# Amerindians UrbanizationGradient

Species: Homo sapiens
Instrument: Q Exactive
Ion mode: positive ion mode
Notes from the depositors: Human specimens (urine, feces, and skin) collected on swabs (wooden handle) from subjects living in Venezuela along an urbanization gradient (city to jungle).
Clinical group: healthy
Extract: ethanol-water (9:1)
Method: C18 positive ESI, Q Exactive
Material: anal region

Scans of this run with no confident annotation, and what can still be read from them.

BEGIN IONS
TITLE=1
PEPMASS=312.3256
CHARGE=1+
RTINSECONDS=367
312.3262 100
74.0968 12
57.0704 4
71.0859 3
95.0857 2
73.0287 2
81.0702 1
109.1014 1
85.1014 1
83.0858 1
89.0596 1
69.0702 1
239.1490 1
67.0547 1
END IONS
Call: Likely formula C20H41NO ([M+H]+, ion C20H42NO+).
Peaks:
  312.3262: precursor
  109.1014: C8H13+
  95.0857: C7H11+
  85.1014: C6H13+
  83.0858: C6H11+
  81.0702: C6H9+
  74.0968: C4H12N+
  71.0859: C5H11+
  69.0702: C5H9+
  67.0547: C5H7+
  57.0704: C4H9+

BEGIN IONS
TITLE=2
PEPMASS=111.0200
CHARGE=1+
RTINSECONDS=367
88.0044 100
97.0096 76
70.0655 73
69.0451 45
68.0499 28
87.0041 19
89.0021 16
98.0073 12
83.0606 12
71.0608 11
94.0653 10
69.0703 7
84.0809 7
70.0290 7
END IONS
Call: No confident match or formula.

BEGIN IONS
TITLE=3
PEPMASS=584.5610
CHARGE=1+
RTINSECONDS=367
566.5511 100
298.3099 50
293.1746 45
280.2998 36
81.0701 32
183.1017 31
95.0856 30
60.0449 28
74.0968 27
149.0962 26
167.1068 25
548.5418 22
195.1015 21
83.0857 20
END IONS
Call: Likely formula C36H73NO4 ([M+H]+, ion C36H74NO4+). Likely class: Sphingolipids.
Peaks:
  566.5511: C36H72NO3+ (loss of H2O)
  548.5418: C36H70NO2+ (loss of 2 H2O)
  298.3099: C19H40NO+
  280.2998: C19H38N+
  183.1017: C10H15O3+
  167.1068: C10H15O2+
  149.0962: C10H13O+
  95.0856: C7H11+
  83.0857: C6H11+
  81.0701: C6H9+
  74.0968: C4H12N+
  60.0449: C2H6NO+

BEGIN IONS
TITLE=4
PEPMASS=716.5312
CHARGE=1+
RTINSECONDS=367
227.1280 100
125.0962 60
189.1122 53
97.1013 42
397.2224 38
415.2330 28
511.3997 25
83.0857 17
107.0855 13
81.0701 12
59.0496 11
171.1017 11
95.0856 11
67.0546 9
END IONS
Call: Tentative composition C39H74NO10+.
Peaks:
  511.3997: C30H55O6+
  415.2330: C21H35O8+
  227.1280: C12H19O4+
  189.1122: C9H17O4+
  171.1017: C9H15O3+
  107.0855: C8H11+
  97.1013: C7H13+
  95.0856: C7H11+
  83.0857: C6H11+
  81.0701: C6H9+
  67.0546: C5H7+
  59.0496: C3H7O+

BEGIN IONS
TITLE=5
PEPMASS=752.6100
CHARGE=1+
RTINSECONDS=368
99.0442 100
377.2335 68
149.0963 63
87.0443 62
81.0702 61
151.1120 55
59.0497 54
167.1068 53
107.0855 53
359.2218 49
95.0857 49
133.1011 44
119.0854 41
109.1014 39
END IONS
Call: By mass alone: 119.0854 C9H11+, 109.1014 C8H13+, 107.0855 C8H11+, 95.0857 C7H11+, 87.0443 C4H7O2+, 81.0702 C6H9+, 59.0497 C3H7O+.

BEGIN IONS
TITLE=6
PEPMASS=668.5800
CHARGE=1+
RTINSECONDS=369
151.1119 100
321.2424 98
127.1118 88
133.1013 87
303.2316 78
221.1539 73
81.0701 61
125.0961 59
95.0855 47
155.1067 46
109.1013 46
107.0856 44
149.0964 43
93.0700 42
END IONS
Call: Candidate ion formulas, none certain: C40H78NO6+ (100% of fragment height). Top candidate: [M+NH4]+ of C40H74O6. If C40H78NO6+: main product ions: 321.2424 C20H33O3+, 303.2316 C20H31O2+, 221.1539 C14H21O2+, 155.1067 C9H15O2+, 151.1119 C10H15O+, 149.0964 C10H13O+, 127.1118 C8H15O+, 109.1013 C8H13+, 107.0856 C8H11+, 95.0855 C7H11+, 93.0700 C7H9+, 81.0701 C6H9+.

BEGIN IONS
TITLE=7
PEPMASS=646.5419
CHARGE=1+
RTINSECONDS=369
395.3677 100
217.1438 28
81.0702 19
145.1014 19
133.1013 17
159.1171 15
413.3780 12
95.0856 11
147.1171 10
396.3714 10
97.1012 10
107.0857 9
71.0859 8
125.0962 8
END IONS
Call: Likely formula C40H68O5 ([M+NH4]+, ion C40H72NO5+).
Peaks:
  413.3780: C29H49O+
  395.3677: C29H47+
  217.1438: C11H21O4+
  159.1171: C12H15+
  147.1171: C11H15+
  145.1014: C11H13+
  107.0857: C8H11+
  97.1012: C7H13+
  95.0856: C7H11+
  81.0702: C6H9+
  71.0859: C5H11+

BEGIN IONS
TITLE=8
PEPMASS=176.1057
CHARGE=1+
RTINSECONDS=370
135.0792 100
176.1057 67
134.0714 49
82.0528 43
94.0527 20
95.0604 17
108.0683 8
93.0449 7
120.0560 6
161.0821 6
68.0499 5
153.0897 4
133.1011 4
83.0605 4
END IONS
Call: Tentative composition C11H14NO+. This spectrum alone may not be enough to confirm it.

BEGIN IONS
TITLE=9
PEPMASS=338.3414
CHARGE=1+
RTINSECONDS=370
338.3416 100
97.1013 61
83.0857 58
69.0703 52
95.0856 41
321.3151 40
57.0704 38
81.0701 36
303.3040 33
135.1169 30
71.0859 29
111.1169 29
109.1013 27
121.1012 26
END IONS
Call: Likely formula C22H43NO ([M+H]+, ion C22H44NO+).
Peaks:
  338.3416: precursor
  321.3151: C22H41O+ (loss of NH3)
  303.3040: C22H39+ (loss of H2O + NH3)
  135.1169: C10H15+
  111.1169: C8H15+
  109.1013: C8H13+
  97.1013: C7H13+
  95.0856: C7H11+
  83.0857: C6H11+
  81.0701: C6H9+
  71.0859: C5H11+
  69.0703: C5H9+
  57.0704: C4H9+

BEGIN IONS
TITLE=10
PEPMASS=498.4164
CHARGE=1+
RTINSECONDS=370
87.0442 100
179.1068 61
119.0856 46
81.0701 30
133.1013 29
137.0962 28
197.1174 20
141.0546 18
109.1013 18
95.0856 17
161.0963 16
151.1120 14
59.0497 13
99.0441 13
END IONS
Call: Candidate ion formulas, none certain: C29H56NO5+ (97% of fragment height). If C29H56NO5+: assigned ions: 197.1174 C11H17O3+, 179.1068 C11H15O2+, 161.0963 C11H13O+, 151.1120 C10H15O+, 141.0546 C7H9O3+, 137.0962 C9H13O+, 119.0856 C9H11+, 109.1013 C8H13+, 99.0441 C5H7O2+, 95.0856 C7H11+, 87.0442 C4H7O2+, 81.0701 C6H9+, 59.0497 C3H7O+.

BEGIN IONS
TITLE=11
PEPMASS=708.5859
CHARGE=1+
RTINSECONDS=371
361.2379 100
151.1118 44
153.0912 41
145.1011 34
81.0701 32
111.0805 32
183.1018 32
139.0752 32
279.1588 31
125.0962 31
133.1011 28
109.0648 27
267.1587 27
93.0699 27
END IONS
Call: By mass alone: 145.1011 C11H13+, 93.0699 C7H9+, 81.0701 C6H9+.

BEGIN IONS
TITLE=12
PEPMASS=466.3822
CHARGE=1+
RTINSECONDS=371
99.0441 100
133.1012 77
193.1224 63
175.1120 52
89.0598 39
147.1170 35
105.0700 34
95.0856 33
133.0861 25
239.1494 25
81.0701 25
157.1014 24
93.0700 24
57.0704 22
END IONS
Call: By mass alone: 157.1014 C12H13+, 147.1170 C11H15+, 105.0700 C8H9+, 95.0856 C7H11+, 93.0700 C7H9+, 89.0598 C4H9O2+, 81.0701 C6H9+, 57.0704 C4H9+. Commonly read as 89.0598 (polyethylene glycol unit), though other structures fit.

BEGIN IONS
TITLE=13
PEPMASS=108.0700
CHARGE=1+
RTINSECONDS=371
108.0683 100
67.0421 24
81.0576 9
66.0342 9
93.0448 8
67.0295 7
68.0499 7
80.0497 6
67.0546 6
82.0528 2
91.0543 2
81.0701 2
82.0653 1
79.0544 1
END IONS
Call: By mass alone: 93.0448 C5H5N2+, 80.0497 C5H6N+, 79.0544 C6H7+, 68.0499 C4H6N+, 67.0546 C5H7+, 67.0295 C3H3N2+, 66.0342 C4H4N+.

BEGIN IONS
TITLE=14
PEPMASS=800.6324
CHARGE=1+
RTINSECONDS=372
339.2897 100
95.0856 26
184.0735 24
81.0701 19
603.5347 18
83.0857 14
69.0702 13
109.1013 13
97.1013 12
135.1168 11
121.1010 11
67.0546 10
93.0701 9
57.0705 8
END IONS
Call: By mass alone: 135.1168 C10H15+, 109.1013 C8H13+, 97.1013 C7H13+, 95.0856 C7H11+, 93.0701 C7H9+, 83.0857 C6H11+, 81.0701 C6H9+, 69.0702 C5H9+, 67.0546 C5H7+, 57.0705 C4H9+.

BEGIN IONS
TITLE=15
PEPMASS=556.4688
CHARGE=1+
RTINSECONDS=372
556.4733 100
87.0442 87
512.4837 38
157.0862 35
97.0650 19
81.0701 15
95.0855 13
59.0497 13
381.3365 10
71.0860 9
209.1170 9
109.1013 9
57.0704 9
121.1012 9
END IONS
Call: Candidate ion formulas, none certain: C36H62NO3+ (100% of fragment height). By mass alone: 109.1013 C8H13+, 95.0855 C7H11+, 87.0442 C4H7O2+, 81.0701 C6H9+, 71.0860 C5H11+, 59.0497 C3H7O+, 57.0704 C4H9+.

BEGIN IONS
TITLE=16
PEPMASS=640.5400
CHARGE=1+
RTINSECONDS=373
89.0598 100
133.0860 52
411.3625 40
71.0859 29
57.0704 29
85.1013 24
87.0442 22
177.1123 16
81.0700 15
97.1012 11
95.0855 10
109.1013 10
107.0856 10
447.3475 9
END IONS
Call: [M+NH4]+ of C34H70O9; a weak lead is CCCCCCCCCCCCCCCCCCOCCOCCOCCOCCOCCOCCOCCOCCO or something close to it. Likely class: Organooxygen compounds.
Possible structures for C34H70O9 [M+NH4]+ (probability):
  CCCCCCCCCCCCCCCCCCOCCOCCOCCOCCOCCOCCOCCOCCO, p=58%
  none of these, p=42%
Peaks:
  109.1013: C8H13+
  107.0856: C8H11+
  97.1012: C7H13+
  95.0855: C7H11+
  87.0442: C4H7O2+
  85.1013: C6H13+
  81.0700: C6H9+
  71.0859: C5H11+
  57.0704: C4H9+

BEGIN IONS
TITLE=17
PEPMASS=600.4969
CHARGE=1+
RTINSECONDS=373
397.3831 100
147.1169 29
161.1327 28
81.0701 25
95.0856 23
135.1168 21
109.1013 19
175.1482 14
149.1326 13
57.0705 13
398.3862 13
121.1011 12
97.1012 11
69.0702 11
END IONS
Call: Candidate ion formulas, none certain: C38H66NO4+ (96% of fragment height). Top candidate: [M+NH4]+ of C38H62O4. If C38H66NO4+: fragment formulas: 397.3831 C29H49+, 175.1482 C13H19+, 161.1327 C12H17+, 149.1326 C11H17+, 147.1169 C11H15+, 135.1168 C10H15+, 109.1013 C8H13+, 97.1012 C7H13+, 95.0856 C7H11+, 81.0701 C6H9+, 69.0702 C5H9+, 57.0705 C4H9+.

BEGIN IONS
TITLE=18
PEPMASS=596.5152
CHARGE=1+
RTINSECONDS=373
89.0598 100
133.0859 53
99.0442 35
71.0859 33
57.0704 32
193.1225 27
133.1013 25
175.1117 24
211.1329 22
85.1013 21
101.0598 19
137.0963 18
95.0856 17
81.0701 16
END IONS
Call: By mass alone: 95.0856 C7H11+, 89.0598 C4H9O2+, 85.1013 C6H13+, 81.0701 C6H9+, 71.0859 C5H11+, 57.0704 C4H9+. Commonly read as 89.0598 (polyethylene glycol unit), though other structures fit.

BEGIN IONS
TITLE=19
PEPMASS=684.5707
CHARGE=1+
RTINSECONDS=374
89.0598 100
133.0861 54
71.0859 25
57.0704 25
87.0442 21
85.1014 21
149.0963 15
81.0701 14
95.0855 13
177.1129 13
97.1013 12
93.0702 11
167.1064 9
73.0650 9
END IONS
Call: By mass alone: 97.1013 C7H13+, 95.0855 C7H11+, 93.0702 C7H9+, 89.0598 C4H9O2+, 87.0442 C4H7O2+, 85.1014 C6H13+, 81.0701 C6H9+, 71.0859 C5H11+, 57.0704 C4H9+. Commonly read as 89.0598 (polyethylene glycol unit), though other structures fit.

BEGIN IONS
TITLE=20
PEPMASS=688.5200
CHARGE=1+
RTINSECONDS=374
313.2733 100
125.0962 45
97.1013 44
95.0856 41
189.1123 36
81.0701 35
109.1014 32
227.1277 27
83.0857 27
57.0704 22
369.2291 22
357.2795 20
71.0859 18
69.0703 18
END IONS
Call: Tentative composition C34H74NO12+. This spectrum alone may not be enough to confirm it.
Possible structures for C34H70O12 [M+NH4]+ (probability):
  CCCCCCCCOCC(C)OCC(C)OCC(C)OCC(C)OCCOCCOCCOCCOCCOCCOCCO (in silico), p=13%
  none of these, p=87%
Peaks:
  369.2291: C20H33O6+
  357.2795: C24H37O2+
  313.2733: C19H37O3+
  227.1277: C12H19O4+
  189.1123: C9H17O4+
  109.1014: C8H13+
  97.1013: C7H13+
  95.0856: C7H11+
  83.0857: C6H11+
  81.0701: C6H9+
  71.0859: C5H11+
  69.0703: C5H9+
  57.0704: C4H9+

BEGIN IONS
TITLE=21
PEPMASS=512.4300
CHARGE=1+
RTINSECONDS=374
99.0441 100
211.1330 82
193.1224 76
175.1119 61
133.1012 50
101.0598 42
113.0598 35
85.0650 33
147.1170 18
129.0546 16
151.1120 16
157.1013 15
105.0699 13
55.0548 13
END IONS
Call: Likely formula C30H54O5 ([M+NH4]+, ion C30H58NO5+).
Peaks:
  211.1330: C12H19O3+
  193.1224: C12H17O2+
  175.1119: C12H15O+
  157.1013: C12H13+
  151.1120: C10H15O+
  147.1170: C11H15+
  129.0546: C6H9O3+
  113.0598: C6H9O2+
  105.0699: C8H9+
  101.0598: C5H9O2+
  99.0441: C5H7O2+
  85.0650: C5H9O+
  55.0548: C4H7+

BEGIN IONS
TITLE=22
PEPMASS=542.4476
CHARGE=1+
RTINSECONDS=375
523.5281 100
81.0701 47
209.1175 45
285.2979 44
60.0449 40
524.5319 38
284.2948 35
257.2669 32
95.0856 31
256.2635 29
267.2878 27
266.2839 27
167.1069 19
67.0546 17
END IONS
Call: By mass alone: 95.0856 C7H11+, 81.0701 C6H9+, 67.0546 C5H7+, 60.0449 C2H6NO+.

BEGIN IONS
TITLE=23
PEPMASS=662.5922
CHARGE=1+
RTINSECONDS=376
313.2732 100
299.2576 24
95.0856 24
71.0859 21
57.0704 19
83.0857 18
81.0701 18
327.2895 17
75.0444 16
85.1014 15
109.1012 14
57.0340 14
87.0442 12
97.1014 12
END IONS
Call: Candidate ion formulas, none certain: C38H80NO7+ (97% of fragment height). If C38H80NO7+: fragment formulas: 327.2895 C20H39O3+, 313.2732 C19H37O3+, 299.2576 C18H35O3+, 109.1012 C8H13+, 97.1014 C7H13+, 95.0856 C7H11+, 87.0442 C4H7O2+, 85.1014 C6H13+, 83.0857 C6H11+, 81.0701 C6H9+, 75.0444 C3H7O2+, 71.0859 C5H11+, 57.0704 C4H9+, 57.0340 C3H5O+.

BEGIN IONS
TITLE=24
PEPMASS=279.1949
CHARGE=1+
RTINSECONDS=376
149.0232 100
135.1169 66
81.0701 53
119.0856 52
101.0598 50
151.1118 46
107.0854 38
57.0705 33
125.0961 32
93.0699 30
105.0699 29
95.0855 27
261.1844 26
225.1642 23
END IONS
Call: Composition C17H27O3+; not identified further.
Peaks:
  261.1844: C17H25O2+ (loss of H2O)
  225.1642: C17H21+ (loss of 3 H2O)
  151.1118: C10H15O+
  135.1169: C10H15+
  119.0856: C9H11+
  107.0854: C8H11+
  105.0699: C8H9+
  101.0598: C5H9O2+
  95.0855: C7H11+
  93.0699: C7H9+
  81.0701: C6H9+
  57.0705: C4H9+

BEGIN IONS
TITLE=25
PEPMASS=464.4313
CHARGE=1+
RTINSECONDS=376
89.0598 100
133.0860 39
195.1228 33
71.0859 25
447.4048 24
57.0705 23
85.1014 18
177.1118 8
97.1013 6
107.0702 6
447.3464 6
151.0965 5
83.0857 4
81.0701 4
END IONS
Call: [M+NH4]+ of C26H54O5; a weak lead is 2-[2-[2-(2-octadecoxyethoxy)ethoxy]ethoxy]ethanol, CCCCCCCCCCCCCCCCCCOCCOCCOCCOCCO or something close to it. Likely class: Organooxygen compounds.
Possible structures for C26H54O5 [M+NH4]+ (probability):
  2-[2-[2-(2-octadecoxyethoxy)ethoxy]ethoxy]ethanol, CCCCCCCCCCCCCCCCCCOCCOCCOCCOCCO, p=67%
  none of these, p=33%
Peaks:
  447.4048: C26H55O5+ (loss of NH3)
  195.1228: C8H19O5+
  151.0965: C6H15O4+
  107.0702: C4H11O3+
  97.1013: C7H13+
  85.1014: C6H13+
  83.0857: C6H11+
  71.0859: C5H11+
  57.0705: C4H9+

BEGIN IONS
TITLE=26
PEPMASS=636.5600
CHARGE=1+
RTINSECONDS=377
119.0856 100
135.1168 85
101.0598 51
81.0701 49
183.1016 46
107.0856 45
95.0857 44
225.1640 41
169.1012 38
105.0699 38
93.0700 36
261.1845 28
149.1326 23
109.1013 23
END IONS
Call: Candidate ion formulas, none certain: C39H74NO5+ (100% of fragment height). By mass alone: 169.1012 C13H13+, 149.1326 C11H17+, 135.1168 C10H15+, 119.0856 C9H11+, 109.1013 C8H13+, 107.0856 C8H11+, 105.0699 C8H9+, 95.0857 C7H11+, 93.0700 C7H9+, 81.0701 C6H9+.

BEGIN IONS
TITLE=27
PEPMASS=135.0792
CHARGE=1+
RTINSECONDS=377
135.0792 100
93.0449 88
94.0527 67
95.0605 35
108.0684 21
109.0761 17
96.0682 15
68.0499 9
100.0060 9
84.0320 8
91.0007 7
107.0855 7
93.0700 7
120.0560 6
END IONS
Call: Neutral losses: HCN to 108.0684. By mass alone: 107.0855 C8H11+, 95.0605 C5H7N2+, 93.0700 C7H9+, 93.0449 C5H5N2+, 68.0499 C4H6N+.

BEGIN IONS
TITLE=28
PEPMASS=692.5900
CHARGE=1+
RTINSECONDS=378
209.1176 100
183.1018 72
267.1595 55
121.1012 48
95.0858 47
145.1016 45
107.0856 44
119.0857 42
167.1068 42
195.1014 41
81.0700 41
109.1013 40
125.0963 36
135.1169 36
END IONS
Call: By mass alone: 145.1016 C11H13+, 135.1169 C10H15+, 119.0857 C9H11+, 109.1013 C8H13+, 107.0856 C8H11+, 95.0858 C7H11+, 81.0700 C6H9+.

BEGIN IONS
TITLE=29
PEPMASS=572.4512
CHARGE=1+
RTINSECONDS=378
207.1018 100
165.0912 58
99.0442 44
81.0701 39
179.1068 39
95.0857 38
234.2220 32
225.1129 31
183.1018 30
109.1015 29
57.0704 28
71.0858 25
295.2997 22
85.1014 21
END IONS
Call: Tentative composition C32H62NO7+.
Peaks:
  295.2997: C20H39O+
  234.2220: C16H28N+
  225.1129: C12H17O4+
  207.1018: C12H15O3+
  183.1018: C10H15O3+
  179.1068: C11H15O2+
  165.0912: C10H13O2+
  109.1015: C8H13+
  99.0442: C5H7O2+
  95.0857: C7H11+
  85.1014: C6H13+
  81.0701: C6H9+
  71.0858: C5H11+
  57.0704: C4H9+
